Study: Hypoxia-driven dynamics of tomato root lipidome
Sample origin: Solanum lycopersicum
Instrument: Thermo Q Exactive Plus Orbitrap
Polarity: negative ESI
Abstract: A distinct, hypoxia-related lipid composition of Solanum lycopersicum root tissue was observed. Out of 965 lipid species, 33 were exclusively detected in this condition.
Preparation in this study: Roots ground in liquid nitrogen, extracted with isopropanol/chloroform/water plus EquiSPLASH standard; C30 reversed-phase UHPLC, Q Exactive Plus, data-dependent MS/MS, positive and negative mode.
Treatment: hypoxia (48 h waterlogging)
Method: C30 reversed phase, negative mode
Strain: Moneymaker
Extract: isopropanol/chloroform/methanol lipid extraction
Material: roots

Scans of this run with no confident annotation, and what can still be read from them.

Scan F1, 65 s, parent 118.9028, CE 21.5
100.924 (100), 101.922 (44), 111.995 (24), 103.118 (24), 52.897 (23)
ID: Likely inorganic or metal-containing ion. (p = 0.65)

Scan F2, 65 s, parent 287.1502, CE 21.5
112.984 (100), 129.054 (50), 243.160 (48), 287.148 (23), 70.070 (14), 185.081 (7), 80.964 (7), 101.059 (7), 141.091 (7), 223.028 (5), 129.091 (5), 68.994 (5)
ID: Composition C14H23O6-; not identified further. Another ion of the same compound would help confirm this. The spectrum may be mixed.

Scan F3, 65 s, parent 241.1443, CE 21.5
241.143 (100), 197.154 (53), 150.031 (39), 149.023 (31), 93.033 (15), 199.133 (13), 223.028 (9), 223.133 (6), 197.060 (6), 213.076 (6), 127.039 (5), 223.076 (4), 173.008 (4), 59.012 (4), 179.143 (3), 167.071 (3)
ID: Ion formula probably C13H21O4-. The spectrum may be mixed.

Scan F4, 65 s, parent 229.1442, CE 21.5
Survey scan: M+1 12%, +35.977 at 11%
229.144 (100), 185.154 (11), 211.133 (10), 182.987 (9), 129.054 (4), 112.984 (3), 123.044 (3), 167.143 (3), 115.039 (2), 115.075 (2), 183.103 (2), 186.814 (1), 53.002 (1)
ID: C12H21O4-; most likely C12H22O4 as [M-H]-. No structure assigned.

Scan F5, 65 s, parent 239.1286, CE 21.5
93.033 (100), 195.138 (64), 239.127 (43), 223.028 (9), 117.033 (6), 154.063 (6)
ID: Ion formula probably C13H19O4-. A better scan would help confirm this. The spectrum may be mixed.

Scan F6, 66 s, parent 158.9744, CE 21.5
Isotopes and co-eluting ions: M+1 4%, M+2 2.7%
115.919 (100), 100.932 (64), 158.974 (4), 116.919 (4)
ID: Likely inorganic or metal-containing ion. (p = 0.80)

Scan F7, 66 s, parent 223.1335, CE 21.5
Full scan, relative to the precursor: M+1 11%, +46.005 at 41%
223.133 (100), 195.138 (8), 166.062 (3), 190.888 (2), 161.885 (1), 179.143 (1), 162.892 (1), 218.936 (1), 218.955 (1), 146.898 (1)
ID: C13H19O3-; most likely C13H20O3 as [M-H]-. No structure assigned. A better scan would help confirm this. (p = 0.91).
Peak assignments: 223.133: precursor | 195.138: C12H19O2- loss of CO | 179.143: C12H19O- loss of CO2

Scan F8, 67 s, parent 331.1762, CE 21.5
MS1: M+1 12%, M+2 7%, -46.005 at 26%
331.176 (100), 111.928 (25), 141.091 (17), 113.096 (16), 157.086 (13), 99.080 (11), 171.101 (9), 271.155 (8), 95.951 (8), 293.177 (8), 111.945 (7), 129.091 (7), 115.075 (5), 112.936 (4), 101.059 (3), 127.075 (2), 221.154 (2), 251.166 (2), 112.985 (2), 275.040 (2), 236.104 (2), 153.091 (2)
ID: Ion formula probably C16H27O7-. Another ion of the same compound would help confirm this.

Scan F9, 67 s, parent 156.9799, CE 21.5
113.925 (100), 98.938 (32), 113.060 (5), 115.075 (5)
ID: Likely inorganic or metal-containing ion. (p = 0.80)

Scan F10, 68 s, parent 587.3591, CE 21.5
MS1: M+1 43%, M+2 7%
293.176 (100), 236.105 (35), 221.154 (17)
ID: Ion formula probably C34H51O8-. (p = 0.77).
Peak assignments: 293.176: C17H25O4- | 236.105: C13H16O4-• | 221.154: C14H21O2-

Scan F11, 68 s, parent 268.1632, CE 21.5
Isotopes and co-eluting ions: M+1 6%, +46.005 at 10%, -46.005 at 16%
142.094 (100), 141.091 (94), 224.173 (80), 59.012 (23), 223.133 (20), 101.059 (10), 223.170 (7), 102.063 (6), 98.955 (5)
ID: Composition C15H23O4-; not identified further. The selected precursor is its M+1 isotope peak.

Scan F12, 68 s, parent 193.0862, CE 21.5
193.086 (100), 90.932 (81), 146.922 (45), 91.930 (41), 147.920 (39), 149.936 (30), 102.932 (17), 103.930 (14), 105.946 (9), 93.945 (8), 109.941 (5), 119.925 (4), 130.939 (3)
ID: Likely inorganic or metal-containing ion. (p = 0.80) The spectrum may be mixed.

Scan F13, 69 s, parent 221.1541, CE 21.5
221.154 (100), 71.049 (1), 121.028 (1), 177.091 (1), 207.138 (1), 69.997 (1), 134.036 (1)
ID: Ion formula probably C14H21O2-. A better scan would help confirm this. The spectrum may be mixed.

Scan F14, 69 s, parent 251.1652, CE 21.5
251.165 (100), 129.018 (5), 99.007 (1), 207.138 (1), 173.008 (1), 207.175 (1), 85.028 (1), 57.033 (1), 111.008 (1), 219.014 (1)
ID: Ion formula probably C15H23O3-. The spectrum may be mixed.

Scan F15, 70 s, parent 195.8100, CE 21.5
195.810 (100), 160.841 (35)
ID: Likely inorganic or metal-containing ion. A better scan would help confirm this. (p = 0.78)

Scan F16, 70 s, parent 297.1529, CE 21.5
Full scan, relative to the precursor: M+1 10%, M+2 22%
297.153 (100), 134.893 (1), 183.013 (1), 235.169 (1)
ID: C16H25O3S-; most likely C16H26O3S as [M-H]-. No structure assigned. A better scan would help confirm this. (p = 0.88).
Possible structures for C16H26O3S [M-H]- (probability): 9% 4-decylbenzenesulfonic acid, CCCCCCCCCCc1ccc(S(=O)(=O)O)cc1 | 8% 2-decylbenzenesulfonic acid, CCCCCCCCCCc1ccccc1S(=O)(=O)O | 83% other
Peak assignments: 297.153: precursor | 235.169: C15H23O2- loss of CH2OS | 183.013: C8H7O3S-

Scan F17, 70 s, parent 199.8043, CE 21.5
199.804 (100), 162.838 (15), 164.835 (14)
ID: Likely inorganic or metal-containing ion. A better scan would help confirm this. (p = 0.78)

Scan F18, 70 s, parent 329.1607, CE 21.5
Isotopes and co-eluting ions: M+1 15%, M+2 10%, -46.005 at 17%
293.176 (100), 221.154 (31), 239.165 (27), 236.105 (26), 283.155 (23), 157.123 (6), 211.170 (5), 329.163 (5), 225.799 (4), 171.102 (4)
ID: Ion formula probably C16H25O7-. A better scan would help confirm this. (p = 0.80).
Peak assignments: 329.163: precursor | 283.155: C15H23O5- loss of CH2O2 | 239.165: C14H23O3- loss of C2H2O4 | 236.105: C13H16O4-• | 221.154: C14H21O2- | 211.170: C13H23O2- | 171.102: C9H15O3- | 157.123: C9H17O2-

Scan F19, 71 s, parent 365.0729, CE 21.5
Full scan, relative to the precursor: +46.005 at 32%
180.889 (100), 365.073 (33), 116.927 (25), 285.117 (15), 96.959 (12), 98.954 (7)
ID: Likely inorganic or metal-containing ion. (p = 0.80)

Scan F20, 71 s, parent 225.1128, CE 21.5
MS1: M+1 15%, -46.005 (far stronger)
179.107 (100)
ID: Ion formula probably C12H17O4-. (p = 0.55).
Peak assignments: 179.107: C11H15O2- loss of CH2O2

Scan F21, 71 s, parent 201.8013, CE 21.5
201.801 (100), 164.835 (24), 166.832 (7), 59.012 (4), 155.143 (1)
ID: Likely inorganic or metal-containing ion. (p = 0.80)

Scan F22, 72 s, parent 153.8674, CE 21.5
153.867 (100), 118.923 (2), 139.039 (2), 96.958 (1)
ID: Likely inorganic or metal-containing ion. A better scan would help confirm this. (p = 0.78)
